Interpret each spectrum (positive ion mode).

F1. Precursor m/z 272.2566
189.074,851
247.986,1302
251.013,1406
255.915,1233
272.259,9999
Ion formula probably C16H34NO2+. A better scan would help confirm this. Retention time: 523 s.

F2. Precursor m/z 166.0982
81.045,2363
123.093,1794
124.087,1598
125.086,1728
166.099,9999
C8H12N3O+; most likely C8H11N3O as [M+H]+. No structure assigned. A better scan would help confirm this. (p = 0.79). Retention time: 522 s.
Peak assignments: 81.045 = C4H5N2+ (C4H7NO lost); 123.093 = C7H11N2+ (HNCO lost); 124.087 = C6H10N3+ (C2H2O lost); 166.099 = C8H12N3O+ precursor

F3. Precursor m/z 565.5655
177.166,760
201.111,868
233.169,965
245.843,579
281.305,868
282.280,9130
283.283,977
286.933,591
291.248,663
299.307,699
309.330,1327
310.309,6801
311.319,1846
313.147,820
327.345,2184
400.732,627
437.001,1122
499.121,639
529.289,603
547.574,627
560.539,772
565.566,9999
Likely N-[2-(hexadecanoylamino)ethyl]octadecanamide, CCCCCCCCCCCCCCCCCC(=O)NCCNC(=O)CCCCCCCCCCCCCCC or a close isomer (C36H72N2O2, [M+H]+). Likely class: Fatty Acyls. A better scan would help confirm this. (p = 0.74). Retention time: 511 s.
Structure candidates for C36H72N2O2 [M+H]+, most likely first: N-[2-(hexadecanoylamino)ethyl]octadecanamide, CCCCCCCCCCCCCCCCCC(=O)NCCNC(=O)CCCCCCCCCCCCCCC 0.74; other 0.26
Peak assignments: 177.166 = C13H21+; 282.280 = C18H36NO+; 299.307 = C18H39N2O+; 309.330 = C20H41N2+; 310.309 = C20H40NO+; 565.566 = C36H73N2O2+ precursor

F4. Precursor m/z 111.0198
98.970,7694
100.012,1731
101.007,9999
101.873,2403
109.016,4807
Ion formula probably C2H8O3P+. A better scan would help confirm this. Retention time: 507 s.

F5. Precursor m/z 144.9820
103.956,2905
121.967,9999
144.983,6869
Ion formula probably C5H2N2NaS+. A better scan would help confirm this. Some main peaks are unassigned, so the spectrum may be mixed. Retention time: 524 s.

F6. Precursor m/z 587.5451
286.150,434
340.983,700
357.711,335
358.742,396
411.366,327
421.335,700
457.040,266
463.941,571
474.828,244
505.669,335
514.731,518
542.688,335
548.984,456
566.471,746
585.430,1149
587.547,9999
Ion formula C36H72N2NaO2+; adduct and structure open. Another ion of the same compound would help confirm this. Retention time: 513 s.

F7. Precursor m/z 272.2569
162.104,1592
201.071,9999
Ion formula probably C16H34NO2+. A better scan would help confirm this. Retention time: 520 s.

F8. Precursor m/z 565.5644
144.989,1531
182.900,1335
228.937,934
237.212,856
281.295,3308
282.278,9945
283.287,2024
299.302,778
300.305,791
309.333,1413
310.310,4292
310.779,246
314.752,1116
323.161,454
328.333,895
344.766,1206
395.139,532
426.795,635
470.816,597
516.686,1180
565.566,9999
[M+H]+ of C36H72N2O2; a weak lead is N-[2-(hexadecanoylamino)ethyl]octadecanamide, CCCCCCCCCCCCCCCCCC(=O)NCCNC(=O)CCCCCCCCCCCCCCC or something close to it. A better scan would help confirm this. (p = 0.69). Retention time: 512 s.
Structure candidates for C36H72N2O2 [M+H]+, most likely first: N-[2-(hexadecanoylamino)ethyl]octadecanamide, CCCCCCCCCCCCCCCCCC(=O)NCCNC(=O)CCCCCCCCCCCCCCC 0.69; other 0.31
Peak assignments: 281.295 = C18H37N2+; 282.278 = C18H36NO+; 310.310 = C20H40NO+; 565.566 = C36H73N2O2+ precursor

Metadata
Organism: Homo sapiens
Instrument: maXis
Study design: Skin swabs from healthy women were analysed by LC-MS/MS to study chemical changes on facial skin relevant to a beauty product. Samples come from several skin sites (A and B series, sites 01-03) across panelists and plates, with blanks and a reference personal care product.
Method: C18 reverse phase, ESI positive, maXis
Extract: ethanol-water 1:1
Clinical group: healthy
Material: facial skin swab
Title: Shiseido skin samples
Tags: skin, beauty products
